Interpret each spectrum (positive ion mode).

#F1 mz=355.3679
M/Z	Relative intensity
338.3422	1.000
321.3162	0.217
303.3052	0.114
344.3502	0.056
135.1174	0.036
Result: Mass differences fit NH3 to 338.3422. Ion formula probably C22H47N2O+. (p = 0.81). RT = 272 s

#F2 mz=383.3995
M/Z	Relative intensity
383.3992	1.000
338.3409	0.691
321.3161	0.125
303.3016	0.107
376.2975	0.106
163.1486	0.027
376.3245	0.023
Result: Mass differences fit C2H7N to 338.3409. Ion formula probably C24H51N2O+. (p = 0.83). RT = 272 s

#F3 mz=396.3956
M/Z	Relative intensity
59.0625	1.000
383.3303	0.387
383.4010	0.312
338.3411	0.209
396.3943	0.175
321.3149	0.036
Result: Ion formula probably C24H50N3O+. Another ion of the same compound would help confirm this. Some main peaks are unassigned, so the spectrum may be mixed. RT = 272 s

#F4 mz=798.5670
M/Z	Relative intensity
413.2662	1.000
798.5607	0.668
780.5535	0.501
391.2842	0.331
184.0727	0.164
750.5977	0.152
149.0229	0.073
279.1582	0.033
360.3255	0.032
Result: Mass differences fit H2O to 780.5535. A weak lead: PC 36:4;O, C44H80NO9P, [M+H]+. This scan alone may not settle the call. (p = 0.65). RT = 273 s

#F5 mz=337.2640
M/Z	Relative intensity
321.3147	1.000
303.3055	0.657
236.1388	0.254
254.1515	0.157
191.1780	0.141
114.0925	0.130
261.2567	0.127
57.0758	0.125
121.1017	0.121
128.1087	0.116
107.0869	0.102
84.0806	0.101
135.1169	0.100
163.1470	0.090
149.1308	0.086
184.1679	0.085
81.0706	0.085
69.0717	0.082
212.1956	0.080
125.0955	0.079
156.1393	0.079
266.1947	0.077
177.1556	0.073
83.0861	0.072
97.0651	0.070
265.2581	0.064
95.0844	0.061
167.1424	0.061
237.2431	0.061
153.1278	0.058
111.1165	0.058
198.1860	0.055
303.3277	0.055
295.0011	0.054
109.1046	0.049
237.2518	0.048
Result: Small ions: 135.1169 C10H15+, 121.1017 C9H13+, 114.0925 C6H12NO+, 111.1165 C8H15+, 84.0806 C5H10N+, 83.0861 C6H11+, 81.0706 C6H9+. No confident formula. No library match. RT = 275 s

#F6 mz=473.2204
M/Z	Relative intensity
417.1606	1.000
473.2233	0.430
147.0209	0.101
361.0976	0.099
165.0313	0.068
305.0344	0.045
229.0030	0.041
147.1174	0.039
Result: Mass differences fit C4H8 to 417.1606. Formula candidates: C23H39O6P2+, score 0.12. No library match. RT = 279 s

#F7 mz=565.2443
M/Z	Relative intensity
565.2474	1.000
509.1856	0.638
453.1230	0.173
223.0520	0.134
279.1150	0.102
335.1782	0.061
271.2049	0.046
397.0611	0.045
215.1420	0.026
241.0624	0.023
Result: Ion formula probably C29H43O7P2+. (p = 0.58). RT = 284 s

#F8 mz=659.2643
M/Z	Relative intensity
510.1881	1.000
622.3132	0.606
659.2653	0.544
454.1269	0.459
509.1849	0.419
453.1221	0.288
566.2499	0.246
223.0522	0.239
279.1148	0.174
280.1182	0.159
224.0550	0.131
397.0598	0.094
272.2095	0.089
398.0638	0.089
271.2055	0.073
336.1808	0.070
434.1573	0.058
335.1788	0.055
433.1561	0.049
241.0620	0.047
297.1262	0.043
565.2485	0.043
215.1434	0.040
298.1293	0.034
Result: Ion formula probably C33H50KO7P2+. (p = 0.68). RT = 285 s

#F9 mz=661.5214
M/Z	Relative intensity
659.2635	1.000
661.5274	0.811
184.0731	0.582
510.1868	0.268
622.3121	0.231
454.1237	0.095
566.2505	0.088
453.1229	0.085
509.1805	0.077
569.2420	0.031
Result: The ion is C36H74N2O6P+. RT = 285 s

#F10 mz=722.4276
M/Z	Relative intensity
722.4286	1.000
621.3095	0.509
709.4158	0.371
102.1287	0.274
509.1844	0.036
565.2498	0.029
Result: Small ions: 102.1287 C6H16N+. Formula candidates: C42H60NO9+, score 0.20. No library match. RT = 286 s

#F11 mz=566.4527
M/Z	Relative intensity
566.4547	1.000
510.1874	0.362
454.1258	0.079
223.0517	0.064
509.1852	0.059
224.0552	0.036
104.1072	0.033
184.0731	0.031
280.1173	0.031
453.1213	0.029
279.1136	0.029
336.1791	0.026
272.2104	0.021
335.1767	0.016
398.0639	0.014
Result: Ion formula probably C30H65NO6P+. RT = 288 s

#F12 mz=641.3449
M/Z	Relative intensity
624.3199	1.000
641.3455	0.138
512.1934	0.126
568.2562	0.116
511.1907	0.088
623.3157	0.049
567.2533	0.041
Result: Mass differences fit NH3 to 624.3199. Formula candidates: C26H54N2NaO14+, score 0.08. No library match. RT = 289 s

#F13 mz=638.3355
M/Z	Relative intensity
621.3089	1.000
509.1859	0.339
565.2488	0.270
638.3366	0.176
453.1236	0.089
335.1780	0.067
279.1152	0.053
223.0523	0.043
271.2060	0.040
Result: Mass differences fit NH3 to 621.3089. Ion formula probably C33H54NO7P2+. (p = 0.59). RT = 293 s.
Chance of each structure for C33H50O7P2 [M+NH4]+: CC(C)(C)c1ccc(OP2OCC3(CO2)COP(=O)(Oc2ccc(C(C)(C)C)cc2C(C)(C)C)OC3)c(C(C)(C)C)c1 (39%); something else (61%)

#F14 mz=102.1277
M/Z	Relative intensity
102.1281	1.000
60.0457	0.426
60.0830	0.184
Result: Ion formula probably C6H16N+. RT = 297 s

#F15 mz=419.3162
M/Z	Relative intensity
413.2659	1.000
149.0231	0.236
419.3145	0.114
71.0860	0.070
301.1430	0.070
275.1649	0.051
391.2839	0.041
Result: The ion is C26H43O4+. Some main peaks are unassigned, so the spectrum may be mixed. RT = 298 s

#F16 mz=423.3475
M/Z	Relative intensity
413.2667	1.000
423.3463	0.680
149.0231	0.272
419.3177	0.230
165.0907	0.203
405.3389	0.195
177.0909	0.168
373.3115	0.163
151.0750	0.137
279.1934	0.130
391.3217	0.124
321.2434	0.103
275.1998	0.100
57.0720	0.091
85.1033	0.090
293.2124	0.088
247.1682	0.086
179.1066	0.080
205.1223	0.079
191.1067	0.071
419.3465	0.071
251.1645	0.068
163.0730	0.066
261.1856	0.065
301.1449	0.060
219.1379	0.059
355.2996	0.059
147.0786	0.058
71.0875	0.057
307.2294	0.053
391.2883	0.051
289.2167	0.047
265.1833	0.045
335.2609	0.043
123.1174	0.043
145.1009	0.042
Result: Mass differences fit H2O to 405.3389, CH4O to 391.3217. No confident formula. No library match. RT = 298 s

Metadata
Organism or sample type: Mus musculus
Study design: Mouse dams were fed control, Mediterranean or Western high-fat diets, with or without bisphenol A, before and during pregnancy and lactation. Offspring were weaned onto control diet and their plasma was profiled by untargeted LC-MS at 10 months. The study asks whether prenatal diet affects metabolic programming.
Sample metadata: treatment: maternal Mediterranean diet plus BPA; material: plasma; time: 10 months
Title: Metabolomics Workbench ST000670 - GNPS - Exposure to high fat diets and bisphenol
Keywords: Metabolomics Workbench, ST000670, MS analysis
